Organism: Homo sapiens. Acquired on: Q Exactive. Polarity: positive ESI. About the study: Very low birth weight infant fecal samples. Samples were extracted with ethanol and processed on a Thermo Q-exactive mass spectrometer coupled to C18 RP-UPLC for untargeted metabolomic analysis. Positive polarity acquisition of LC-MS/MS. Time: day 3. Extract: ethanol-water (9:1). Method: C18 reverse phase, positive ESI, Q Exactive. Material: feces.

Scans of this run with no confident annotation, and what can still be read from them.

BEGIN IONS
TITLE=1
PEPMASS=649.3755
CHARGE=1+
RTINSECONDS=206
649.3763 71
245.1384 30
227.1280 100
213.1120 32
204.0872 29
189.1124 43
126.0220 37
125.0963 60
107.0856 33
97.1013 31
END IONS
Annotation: Small ions: 107.0856 C8H11+, 97.1013 C7H13+.

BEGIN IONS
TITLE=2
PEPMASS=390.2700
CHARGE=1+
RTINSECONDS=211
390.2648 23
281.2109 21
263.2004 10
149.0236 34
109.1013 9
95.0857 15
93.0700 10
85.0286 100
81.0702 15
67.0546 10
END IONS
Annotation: Small ions: 109.1013 C8H13+, 95.0857 C7H11+, 93.0700 C7H9+, 85.0286 C4H5O2+, 81.0702 C6H9+, 67.0546 C5H7+. Candidate ion formulas, none certain: C20H40NO4S+, score 0.11.

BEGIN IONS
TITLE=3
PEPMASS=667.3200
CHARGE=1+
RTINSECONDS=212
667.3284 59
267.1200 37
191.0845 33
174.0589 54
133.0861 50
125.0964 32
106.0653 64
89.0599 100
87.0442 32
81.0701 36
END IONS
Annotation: Small ions: 106.0653 C7H8N+, 89.0599 C4H9O2+, 87.0442 C4H7O2+, 81.0701 C6H9+. Possible markers: 89.0599 (polyethylene glycol unit).

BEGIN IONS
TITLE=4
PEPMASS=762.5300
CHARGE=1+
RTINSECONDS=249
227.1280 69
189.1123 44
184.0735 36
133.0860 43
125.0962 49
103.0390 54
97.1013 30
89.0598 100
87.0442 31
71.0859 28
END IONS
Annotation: Small ions: 103.0390 C4H7O3+, 97.1013 C7H13+, 89.0598 C4H9O2+, 87.0442 C4H7O2+, 71.0859 C5H11+. Possible markers: 89.0598 (polyethylene glycol unit).

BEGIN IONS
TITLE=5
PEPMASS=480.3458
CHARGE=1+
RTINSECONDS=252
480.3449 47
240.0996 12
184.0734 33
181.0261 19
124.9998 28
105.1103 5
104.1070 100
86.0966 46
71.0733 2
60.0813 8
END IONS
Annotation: Ion formula C24H51NO6P+; adduct and structure open. A better scan would help confirm this. Estimated probability 0.93.
Peak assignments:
  480.3449 precursor
  240.0996 C8H19NO5P+
  184.0734 C5H15NO4P+
  181.0261 C5H10O5P+
  124.9998 C2H6O4P+
  104.1070 C5H14NO+
  86.0966 C5H12N+
  60.0813 C3H10N+

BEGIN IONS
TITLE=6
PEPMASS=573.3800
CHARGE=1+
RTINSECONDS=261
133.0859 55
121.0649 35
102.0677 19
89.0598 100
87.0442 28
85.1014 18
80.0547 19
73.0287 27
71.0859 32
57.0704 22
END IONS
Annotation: Best ion formula, uncertain: C31H57O7S+. Estimated probability 0.50.
Peak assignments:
  121.0649 C8H9O+
  87.0442 C4H7O2+
  85.1014 C6H13+
  73.0287 C3H5O2+
  71.0859 C5H11+
  57.0704 C4H9+

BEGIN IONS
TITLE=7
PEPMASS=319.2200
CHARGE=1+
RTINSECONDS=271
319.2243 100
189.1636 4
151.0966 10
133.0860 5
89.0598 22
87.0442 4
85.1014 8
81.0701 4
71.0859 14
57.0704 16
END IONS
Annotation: Small ions: 89.0598 C4H9O2+, 87.0442 C4H7O2+, 85.1014 C6H13+, 81.0701 C6H9+, 71.0859 C5H11+, 57.0704 C4H9+. Possible markers: 89.0598 (polyethylene glycol unit).

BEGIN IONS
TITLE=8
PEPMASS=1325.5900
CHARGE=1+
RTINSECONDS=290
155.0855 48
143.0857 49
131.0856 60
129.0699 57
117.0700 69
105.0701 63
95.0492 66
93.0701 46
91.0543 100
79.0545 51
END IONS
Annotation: Small ions: 155.0855 C12H11+, 143.0857 C11H11+, 131.0856 C10H11+, 129.0699 C10H9+, 117.0700 C9H9+, 105.0701 C8H9+, 93.0701 C7H9+, 91.0543 C7H7+, 79.0545 C6H7+. Possible markers: 91.0543 (benzyl or tropylium).

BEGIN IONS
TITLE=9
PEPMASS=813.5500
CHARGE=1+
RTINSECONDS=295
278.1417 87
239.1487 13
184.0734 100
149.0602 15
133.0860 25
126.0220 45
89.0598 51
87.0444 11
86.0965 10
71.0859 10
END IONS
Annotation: Small ions: 89.0598 C4H9O2+, 87.0444 C4H7O2+, 86.0965 C5H12N+, 71.0859 C5H11+. Possible markers: 89.0598 (polyethylene glycol unit).

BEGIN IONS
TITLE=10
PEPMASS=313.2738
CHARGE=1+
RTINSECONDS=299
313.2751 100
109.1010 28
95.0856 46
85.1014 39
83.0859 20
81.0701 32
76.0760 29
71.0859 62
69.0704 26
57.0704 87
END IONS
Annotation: Likely the lipid MG 16:0 (C19H38O4, [M+H-H2O]+). Estimated probability 0.81.
Peak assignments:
  313.2751 precursor
  109.1010 C8H13+
  95.0856 C7H11+
  85.1014 C6H13+
  83.0859 C6H11+
  81.0701 C6H9+
  71.0859 C5H11+
  69.0704 C5H9+
  57.0704 C4H9+

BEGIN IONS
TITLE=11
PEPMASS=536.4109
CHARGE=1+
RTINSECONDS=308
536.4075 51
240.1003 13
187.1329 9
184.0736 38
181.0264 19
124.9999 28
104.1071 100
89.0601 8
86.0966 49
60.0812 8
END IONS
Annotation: Tentatively the lipid LPC O-20:1 (C28H58NO6P, [M+H]+). Estimated probability 0.54.
Peak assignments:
  536.4075 precursor
  240.1003 C8H19NO5P+
  187.1329 C10H19O3+
  184.0736 C5H15NO4P+
  181.0264 C5H10O5P+
  124.9999 C2H6O4P+
  104.1071 C5H14NO+
  86.0966 C5H12N+
  60.0812 C3H10N+

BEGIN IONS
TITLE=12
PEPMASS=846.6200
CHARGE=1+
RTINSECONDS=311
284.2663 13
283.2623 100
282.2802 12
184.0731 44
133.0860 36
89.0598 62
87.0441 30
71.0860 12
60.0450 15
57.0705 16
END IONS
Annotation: Small ions: 89.0598 C4H9O2+, 87.0441 C4H7O2+, 71.0860 C5H11+, 60.0450 C2H6NO+, 57.0705 C4H9+. Possible markers: 89.0598 (polyethylene glycol unit).

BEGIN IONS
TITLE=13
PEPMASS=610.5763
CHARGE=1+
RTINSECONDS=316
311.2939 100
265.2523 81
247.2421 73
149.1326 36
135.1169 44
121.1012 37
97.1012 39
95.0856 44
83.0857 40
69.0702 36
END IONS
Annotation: Tentatively 2-[(Z)-octadec-9-enoyl]oxyethyl octadecanoate, CCCCCCCCC=CCCCCCCCC(=O)OCCOC(=O)CCCCCCCCCCCCCCCCC or a related isomer (C38H72O4, [M+NH4]+). Class: Fatty Acyls. Estimated probability 0.52.
Peak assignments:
  311.2939 C20H39O2+
  265.2523 C18H33O+
  247.2421 C18H31+
  149.1326 C11H17+
  135.1169 C10H15+
  121.1012 C9H13+
  97.1012 C7H13+
  95.0856 C7H11+
  83.0857 C6H11+
  69.0702 C5H9+

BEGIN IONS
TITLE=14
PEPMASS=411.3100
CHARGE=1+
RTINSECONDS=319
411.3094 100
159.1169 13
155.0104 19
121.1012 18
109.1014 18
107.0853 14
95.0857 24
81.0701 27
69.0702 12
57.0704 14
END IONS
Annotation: Best ion formula, uncertain: C24H43O5+. Estimated probability 0.80.
Peak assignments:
  411.3094 precursor
  159.1169 C12H15+
  121.1012 C9H13+
  109.1014 C8H13+
  107.0853 C8H11+
  95.0857 C7H11+
  81.0701 C6H9+
  69.0702 C5H9+
  57.0704 C4H9+
Chance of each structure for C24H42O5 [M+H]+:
  CC(CCC(=O)O)C1CCCC2C(O)CC3CC(O)CCC3(C)C2CCC1(C)O 14%
  CC(C(=O)O)C1CCC(C)(CCC2(C)C(C)CCC3C(C)(C)CCCC32O)OO1 11%
  none of these 75%

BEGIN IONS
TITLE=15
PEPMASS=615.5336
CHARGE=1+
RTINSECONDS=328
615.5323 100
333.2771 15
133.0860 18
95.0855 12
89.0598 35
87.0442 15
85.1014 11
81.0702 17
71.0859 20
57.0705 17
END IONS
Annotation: Tentatively 11-[(Z)-octadec-9-enoyl]oxyicosanoic acid, CCCCCCCCC=CCCCCCCCC(=O)OC(CCCCCCCCC)CCCCCCCCCC(=O)O or a related isomer (C38H72O4, [M+Na]+). Estimated probability 0.51.
Peak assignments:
  615.5323 precursor
  95.0855 C7H11+
  87.0442 C4H7O2+
  85.1014 C6H13+
  81.0702 C6H9+
  71.0859 C5H11+
  57.0705 C4H9+
